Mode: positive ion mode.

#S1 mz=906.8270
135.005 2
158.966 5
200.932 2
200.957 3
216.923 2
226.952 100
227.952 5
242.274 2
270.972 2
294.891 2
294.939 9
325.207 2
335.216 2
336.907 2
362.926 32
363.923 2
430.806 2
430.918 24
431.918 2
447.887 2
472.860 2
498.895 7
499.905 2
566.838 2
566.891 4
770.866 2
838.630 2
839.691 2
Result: Likely salt cluster ion: C13H13O26Na14+. Observed at 10.3 min.

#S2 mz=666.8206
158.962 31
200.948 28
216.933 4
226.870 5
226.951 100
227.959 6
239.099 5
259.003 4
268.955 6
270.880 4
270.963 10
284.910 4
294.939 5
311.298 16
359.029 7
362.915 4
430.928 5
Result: Reads as inorganic or metal-containing ion. Observed at 10.3 min.

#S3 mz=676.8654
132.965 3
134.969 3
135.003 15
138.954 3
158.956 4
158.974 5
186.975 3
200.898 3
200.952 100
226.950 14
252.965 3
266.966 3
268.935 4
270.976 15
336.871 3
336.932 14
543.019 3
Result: Reads as inorganic or metal-containing ion. Observed at 10.3 min.

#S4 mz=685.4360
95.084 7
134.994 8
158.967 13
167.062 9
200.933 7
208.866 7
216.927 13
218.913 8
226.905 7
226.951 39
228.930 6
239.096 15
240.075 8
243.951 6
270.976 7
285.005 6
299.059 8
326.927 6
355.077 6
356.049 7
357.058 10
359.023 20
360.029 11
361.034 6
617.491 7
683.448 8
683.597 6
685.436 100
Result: Reads as siloxane background ion. A better scan would help confirm this. Observed at 10.4 min.

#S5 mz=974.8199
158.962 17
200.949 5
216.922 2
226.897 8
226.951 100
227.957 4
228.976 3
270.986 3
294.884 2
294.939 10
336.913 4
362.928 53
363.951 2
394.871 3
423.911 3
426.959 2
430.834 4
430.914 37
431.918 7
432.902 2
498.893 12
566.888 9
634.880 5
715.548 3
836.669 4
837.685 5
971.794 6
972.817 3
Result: Tentative composition C63H108NO6+. A better scan would help confirm this. Much of the strong signal is not assigned to this ion. Observed at 10.5 min.

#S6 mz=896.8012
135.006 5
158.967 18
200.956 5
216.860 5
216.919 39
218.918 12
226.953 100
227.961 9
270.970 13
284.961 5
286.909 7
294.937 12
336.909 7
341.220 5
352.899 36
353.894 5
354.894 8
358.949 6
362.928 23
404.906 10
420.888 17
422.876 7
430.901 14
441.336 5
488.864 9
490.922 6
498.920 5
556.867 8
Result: Likely salt cluster ion: C12H12O24ClNa14+. Observed at 10.5 min.

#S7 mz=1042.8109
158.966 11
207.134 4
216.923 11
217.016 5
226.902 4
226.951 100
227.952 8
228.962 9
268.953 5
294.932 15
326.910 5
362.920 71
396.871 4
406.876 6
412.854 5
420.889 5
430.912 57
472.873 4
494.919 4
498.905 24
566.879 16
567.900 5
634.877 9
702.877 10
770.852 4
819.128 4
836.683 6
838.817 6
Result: Tentative composition C64H109NNaO8+. This ion alone may not settle the call. Much of the strong signal is not assigned to this ion. Observed at 10.6 min.

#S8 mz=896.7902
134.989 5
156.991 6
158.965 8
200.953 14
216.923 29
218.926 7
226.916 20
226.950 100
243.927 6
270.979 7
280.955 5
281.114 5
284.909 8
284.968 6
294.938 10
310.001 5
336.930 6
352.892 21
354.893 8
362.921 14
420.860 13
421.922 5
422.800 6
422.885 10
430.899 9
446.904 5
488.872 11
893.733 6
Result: Likely salt cluster ion: C12H12O24ClNa14+. A better scan would help confirm this. Observed at 10.6 min.

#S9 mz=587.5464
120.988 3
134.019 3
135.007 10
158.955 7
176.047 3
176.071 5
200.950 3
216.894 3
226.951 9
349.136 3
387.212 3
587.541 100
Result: Reads as inorganic or metal-containing ion. A better scan would help confirm this. Observed at 10.6 min.

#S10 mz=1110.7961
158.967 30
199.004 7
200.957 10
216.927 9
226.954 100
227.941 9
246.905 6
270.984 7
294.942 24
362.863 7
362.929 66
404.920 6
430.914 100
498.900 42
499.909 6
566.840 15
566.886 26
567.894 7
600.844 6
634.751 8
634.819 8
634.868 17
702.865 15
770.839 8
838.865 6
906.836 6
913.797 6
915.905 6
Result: Likely salt cluster ion: C16H12O28F6Na15+. Observed at 10.6 min.

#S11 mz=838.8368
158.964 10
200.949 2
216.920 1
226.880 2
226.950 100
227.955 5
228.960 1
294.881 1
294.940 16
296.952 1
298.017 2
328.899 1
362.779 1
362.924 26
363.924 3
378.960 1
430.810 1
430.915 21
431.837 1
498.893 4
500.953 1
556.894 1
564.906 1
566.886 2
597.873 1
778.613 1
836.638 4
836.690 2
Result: Likely salt cluster ion: C12H8O20F6Na11+. Observed at 10.7 min.

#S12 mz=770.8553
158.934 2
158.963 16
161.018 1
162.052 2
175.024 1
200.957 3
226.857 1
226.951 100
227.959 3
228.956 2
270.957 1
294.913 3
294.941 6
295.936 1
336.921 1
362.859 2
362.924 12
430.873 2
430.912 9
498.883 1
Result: Likely salt cluster ion: C11H7O18F6Na10+. Observed at 10.7 min.

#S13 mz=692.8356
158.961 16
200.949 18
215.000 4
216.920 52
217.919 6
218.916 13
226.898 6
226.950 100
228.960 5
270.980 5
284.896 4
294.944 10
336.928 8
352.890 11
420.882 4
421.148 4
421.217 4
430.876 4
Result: Reads as inorganic or metal-containing ion. Observed at 10.7 min.

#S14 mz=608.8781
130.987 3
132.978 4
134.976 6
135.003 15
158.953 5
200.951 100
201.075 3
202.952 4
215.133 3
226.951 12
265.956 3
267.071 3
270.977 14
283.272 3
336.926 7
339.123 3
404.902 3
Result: Reads as inorganic or metal-containing ion. Observed at 10.7 min.

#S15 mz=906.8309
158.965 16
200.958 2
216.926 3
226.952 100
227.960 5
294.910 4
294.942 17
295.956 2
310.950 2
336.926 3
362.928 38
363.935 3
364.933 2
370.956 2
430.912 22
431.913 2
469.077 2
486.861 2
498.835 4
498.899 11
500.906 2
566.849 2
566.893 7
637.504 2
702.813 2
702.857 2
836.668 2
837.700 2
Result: Likely salt cluster ion: C13H9O22F6Na12+. A better scan would help confirm this. Observed at 10.8 min.

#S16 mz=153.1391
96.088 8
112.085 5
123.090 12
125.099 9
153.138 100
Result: Tentative composition C9H17N2+. A better scan would help confirm this. Observed at 10.9 min.

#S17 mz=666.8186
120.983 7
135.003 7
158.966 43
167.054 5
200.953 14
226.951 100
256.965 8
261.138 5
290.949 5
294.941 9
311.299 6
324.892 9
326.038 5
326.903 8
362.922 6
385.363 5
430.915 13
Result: Reads as inorganic or metal-containing ion. Observed at 11.0 min.

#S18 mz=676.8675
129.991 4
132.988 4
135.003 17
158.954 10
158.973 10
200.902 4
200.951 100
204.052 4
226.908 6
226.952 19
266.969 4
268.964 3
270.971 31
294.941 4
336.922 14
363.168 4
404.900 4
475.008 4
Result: Reads as inorganic or metal-containing ion. Observed at 11.0 min.

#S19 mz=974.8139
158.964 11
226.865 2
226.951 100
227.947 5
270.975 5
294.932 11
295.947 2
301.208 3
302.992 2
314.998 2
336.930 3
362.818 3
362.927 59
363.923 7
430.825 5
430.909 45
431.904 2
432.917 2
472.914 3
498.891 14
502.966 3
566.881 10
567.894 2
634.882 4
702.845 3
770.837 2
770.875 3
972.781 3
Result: Likely salt cluster ion: C14H14O28Na15+. Observed at 11.0 min.

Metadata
Source given for the study: animalia
MS platform: maXis
Preparation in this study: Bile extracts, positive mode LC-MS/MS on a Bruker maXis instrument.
Method: positive mode LC-MS/MS, maXis
Material: bile
Project: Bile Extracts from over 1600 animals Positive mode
